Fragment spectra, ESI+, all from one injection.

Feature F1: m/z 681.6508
strong [>25%]: 645.636; 381.385 [C24H49N2O+]; 100.112 [C6H14N+]. weak [<25%]: 544.889; 528.468; 517.976; 382.388; 364.358 [C24H46NO+]; 346.948; 174.158; 117.139 [C6H17N2+].
Which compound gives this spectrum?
Tentatively CCCCCCC(O)CCCCCCCCCCC(=O)NCCCCCCNC(=O)CCCCCCCCCCC(O)CCCCCC or a related isomer (C42H84N2O4, [M+H]+). Likely class: Fatty Acyls. Estimated probability 0.58. Elutes at 8.8 min.
Candidates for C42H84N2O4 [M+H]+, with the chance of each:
CCCCCCC(O)CCCCCCCCCCC(=O)NCCCCCCNC(=O)CCCCCCCCCCC(O)CCCCCC: 0.58
none of these: 0.42

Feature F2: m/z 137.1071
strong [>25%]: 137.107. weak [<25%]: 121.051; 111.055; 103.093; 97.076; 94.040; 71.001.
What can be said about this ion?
Ion formula probably C8H13N2+. A better scan would help confirm this. Elutes at 8.8 min.

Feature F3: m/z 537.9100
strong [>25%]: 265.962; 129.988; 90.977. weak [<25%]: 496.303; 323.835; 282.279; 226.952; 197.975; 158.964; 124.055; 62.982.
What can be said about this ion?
Reads as inorganic or metal-containing ion. Estimated probability 0.80. Elutes at 8.8 min.

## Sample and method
Source: Homo sapiens
MS platform: Q Exactive
Preparation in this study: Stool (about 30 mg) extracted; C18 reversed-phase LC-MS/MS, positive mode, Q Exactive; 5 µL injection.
Clinical group: inflammatory bowel disease
Method: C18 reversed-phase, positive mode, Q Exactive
Material: feces
Data set: SEED - Hyperbaric
MassIVE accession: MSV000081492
